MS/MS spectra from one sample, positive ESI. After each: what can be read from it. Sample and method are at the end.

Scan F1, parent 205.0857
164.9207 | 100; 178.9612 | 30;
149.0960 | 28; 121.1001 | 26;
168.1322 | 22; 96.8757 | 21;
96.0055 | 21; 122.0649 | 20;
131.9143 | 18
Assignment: Best ion formula, uncertain: C12H13O3+. This scan alone may not settle the call. Observed at 339 s.

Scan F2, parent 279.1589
149.0233 | 100 "C8H5O3+"
Assignment: C16H23O4+; most likely C16H22O4 as [M+H]+. No structure assigned. Estimated probability 0.89. Observed at 345 s.
Possible structures for C16H22O4 [M+H]+ (probability): Dibutyl phthalate, CCCCOC(=O)c1ccccc1C(=O)OCCCC: 30% | Diisobutyl phthalate, CC(C)COC(=O)c1ccccc1C(=O)OCC(C)C: 8% | MEHP, CCCCC(CC)COC(=O)c1ccccc1C(=O)O: 5% | Octyl hydrogen phthalate, CCCCCCCCOC(=O)c1ccccc1C(=O)O: 5% | other: 52%

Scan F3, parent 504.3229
375.1716 | 100 "C21H28O4P+"; 431.2344 | 68 "C25H36O4P+ loss of C4H11N";
487.2973 | 19 "C29H44O4P+ loss of NH3"; 319.1091 | 6 "C17H20O4P+"
Assignment: Best ion formula, uncertain: C29H47NO4P+. Estimated probability 0.59. Observed at 358 s.
Possible structures for C29H43O4P [M+NH4]+ (probability): CC(C)(C)c1cc2c(c(C(C)(C)C)c1)OP(=O)(O)Oc1c(cc(C(C)(C)C)cc1C(C)(C)C)C2: 47% | other: 53%

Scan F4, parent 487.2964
375.1720 | 100 "C21H28O4P+"; 319.1095 | 18 "C17H20O4P+";
431.2348 | 15 "C25H36O4P+ loss of C4H8"
Assignment: Tentatively CC(C)(C)c1cc2c(c(C(C)(C)C)c1)OP(=O)(O)Oc1c(cc(C(C)(C)C)cc1C(C)(C)C)C2 (C29H43O4P, [M+H]+). Estimated probability 0.54. Observed at 368 s.
Possible structures for C29H43O4P [M+H]+ (probability): CC(C)(C)c1cc2c(c(C(C)(C)C)c1)OP(=O)(O)Oc1c(cc(C(C)(C)C)cc1C(C)(C)C)C2: 54% | CC(C)(C)c1ccc2c(C(C)(C)C)c1Cc1c(C(C)(C)C)ccc(c1C(C)(C)C)OP(=O)(O)O2: 4% | COP1(=O)Oc2c(cc(C(C)(C)C)cc2C(C)(C)C)-c2cc(C(C)(C)C)cc(C(C)(C)C)c2O1: 4% | CC(C)(C)c1cc2c(c(C(C)(C)C)c1)Cc1c(cc(C(C)(C)C)cc1C(C)(C)C)OP(=O)(O)O2: 4% | other: 34%

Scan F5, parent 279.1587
149.0232 | 100 "C8H5O3+"
Assignment: [M+H]+ of C16H22O4; a weak lead is Dibutyl phthalate, CCCCOC(=O)c1ccccc1C(=O)OCCCC or something close to it. Likely class: Benzene and substituted derivatives. Estimated probability 0.52. Observed at 373 s.
Possible structures for C16H22O4 [M+H]+ (probability): Dibutyl phthalate, CCCCOC(=O)c1ccccc1C(=O)OCCCC: 52% | Diisobutyl phthalate, CC(C)COC(=O)c1ccccc1C(=O)OCC(C)C: 7% | MEHP, CCCCC(CC)COC(=O)c1ccccc1C(=O)O: 5% | other: 36%

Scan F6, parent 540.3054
481.2323 | 100 "C23H39NaO7P+ loss of C3H9N"; 104.1068 | 40 "C5H14NO+";
540.3063 | 15 "C26H48NNaO7P+ (precursor)"; 146.9818 | 6 "C2H5NaO4P+"
Assignment: C26H48NNaO7P+; most likely C26H48NO7P as [M+Na]+. No structure assigned. Likely class: Glycerophospholipids. Estimated probability 0.80. Observed at 375 s.

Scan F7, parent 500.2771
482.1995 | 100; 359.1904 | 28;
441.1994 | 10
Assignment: Best ion formula, uncertain: C25H43NO7P+. This scan alone may not settle the call. Much of the strong signal is not assigned to this ion. Observed at 378 s.

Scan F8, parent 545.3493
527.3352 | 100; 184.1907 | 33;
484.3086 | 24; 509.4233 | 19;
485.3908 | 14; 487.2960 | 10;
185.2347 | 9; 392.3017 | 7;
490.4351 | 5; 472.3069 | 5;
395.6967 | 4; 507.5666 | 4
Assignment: Best ion formula, uncertain: C31H50N2O4P+. This ion alone may not settle the call. Observed at 379 s.

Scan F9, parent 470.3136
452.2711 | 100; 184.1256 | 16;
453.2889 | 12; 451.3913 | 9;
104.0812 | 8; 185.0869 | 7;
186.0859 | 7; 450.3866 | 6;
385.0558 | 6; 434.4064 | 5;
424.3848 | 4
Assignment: Precursor loses NH3 to 453.2889. Fragments with one fitting formula: 104.0812 C3H10N3O+. Formula: undetermined. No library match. Observed at 385 s.

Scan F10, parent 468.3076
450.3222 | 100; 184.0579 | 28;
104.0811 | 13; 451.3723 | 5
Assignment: Composition C22H47NO7P+; not identified further. This scan alone may not settle the call. Much of the strong signal is not assigned to this ion. Observed at 387 s.

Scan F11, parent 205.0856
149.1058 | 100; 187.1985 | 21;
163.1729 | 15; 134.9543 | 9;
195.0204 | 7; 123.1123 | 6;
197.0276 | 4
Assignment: Best ion formula, uncertain: C12H13O3+. This scan alone may not settle the call. Much of the strong signal is not assigned to this ion. Observed at 387 s.

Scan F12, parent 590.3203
146.9818 | 100 "C2H5NaO4P+"; 531.2480 | 82 "C27H41NaO7P+ loss of C3H9N";
407.2555 | 52; 385.2735 | 41 "C25H37O3+";
590.3214 | 7 "C30H50NNaO7P+ (precursor)"
Assignment: Likely the lipid LPC 22:6 (C30H50NO7P, [M+Na]+). Estimated probability 0.76. Observed at 388 s.

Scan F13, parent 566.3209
507.2480 | 100 "C25H41NaO7P+ loss of C3H9N"; 146.9819 | 54 "C2H5NaO4P+";
383.2560 | 25; 566.3224 | 19 "C28H50NNaO7P+ (precursor)";
361.2741 | 15 "C23H37O3+"; 104.1068 | 6 "C5H14NO+"
Assignment: Likely the lipid LPC 20:4 (C28H50NO7P, [M+Na]+). Estimated probability 0.85. Observed at 395 s.

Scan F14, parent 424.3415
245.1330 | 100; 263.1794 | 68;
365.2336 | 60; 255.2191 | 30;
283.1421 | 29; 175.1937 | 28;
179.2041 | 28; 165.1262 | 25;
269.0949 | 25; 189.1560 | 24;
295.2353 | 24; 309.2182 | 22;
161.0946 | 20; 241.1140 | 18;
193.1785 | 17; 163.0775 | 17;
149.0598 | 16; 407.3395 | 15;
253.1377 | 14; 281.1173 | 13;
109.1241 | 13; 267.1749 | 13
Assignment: Best ion formula, uncertain: C25H46NO4+. Observed at 401 s.

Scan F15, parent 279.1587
149.0232 | 100 "C8H5O3+"; 240.1001 | 6;
95.0851 | 6 "C7H11+"; 184.0723 | 4;
109.1010 | 4 "C8H13+"; 222.2245 | 4
Assignment: [M+H]+ of C16H22O4; a weak lead is Dibutyl phthalate, CCCCOC(=O)c1ccccc1C(=O)OCCCC or something close to it. Likely class: Benzene and substituted derivatives. Estimated probability 0.51. Observed at 401 s.
Possible structures for C16H22O4 [M+H]+ (probability): Dibutyl phthalate, CCCCOC(=O)c1ccccc1C(=O)OCCCC: 51% | Diisobutyl phthalate, CC(C)COC(=O)c1ccccc1C(=O)OCC(C)C: 7% | MEHP, CCCCC(CC)COC(=O)c1ccccc1C(=O)O: 5% | other: 37%

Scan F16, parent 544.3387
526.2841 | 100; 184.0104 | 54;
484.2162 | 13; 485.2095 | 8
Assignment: Best ion formula, uncertain: C28H51NO7P+. This scan alone may not settle the call. Much of the strong signal is not assigned to this ion. Observed at 403 s.

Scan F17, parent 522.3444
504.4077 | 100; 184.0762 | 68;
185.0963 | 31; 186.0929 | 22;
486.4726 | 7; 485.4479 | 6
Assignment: Best ion formula, uncertain: C26H51NO7P+. The selected precursor is its M+2 isotope peak. Observed at 403 s.

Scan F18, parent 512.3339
184.0733 | 100 "C5H15NO4P+"; 104.1068 | 77 "C5H14NO+";
512.3349 | 52 "C24H51NO8P+ (precursor)"; 494.3241 | 13 "C24H49NO7P+ loss of H2O";
258.1098 | 5 "C8H21NO6P+"
Assignment: Tentatively the lipid LPC 16:0;O (C24H50NO8P, [M+H]+). Estimated probability 0.99. Observed at 404 s.

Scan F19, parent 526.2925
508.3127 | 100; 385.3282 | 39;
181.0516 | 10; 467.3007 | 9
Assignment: Best ion formula, uncertain: C30H36N7O2+. This scan alone may not settle the call. Observed at 407 s.

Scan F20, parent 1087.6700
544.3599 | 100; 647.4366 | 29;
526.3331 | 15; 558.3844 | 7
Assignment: Composition C56H101N2O14P2+; not identified further. This scan alone may not settle the call. Much of the strong signal is not assigned to this ion. Observed at 409 s.

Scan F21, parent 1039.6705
184.0733 | 100 "C5H15NO4P+"; 520.3397 | 97;
104.1068 | 57 "C5H14NO+"; 502.3292 | 18 "C26H49NO6P+";
521.3422 | 7
Assignment: Best ion formula, uncertain: C52H101N2O14P2+. Estimated probability 0.84. Observed at 413 s.

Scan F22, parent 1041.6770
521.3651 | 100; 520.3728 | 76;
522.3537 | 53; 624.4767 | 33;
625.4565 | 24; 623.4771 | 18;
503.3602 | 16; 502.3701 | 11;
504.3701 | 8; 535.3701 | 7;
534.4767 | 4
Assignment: Best ion formula, uncertain: C52H101N2O14P2+. The selected precursor is its M+2 isotope peak. Observed at 416 s.

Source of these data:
Source: Homo sapiens
MS platform: LTQ Velos ETD
Sample metadata: clinical group: undiagnosed disease network participant (proband or relative); method: LC-MS/MS lipidomics positive mode; material: blood plasma
Title: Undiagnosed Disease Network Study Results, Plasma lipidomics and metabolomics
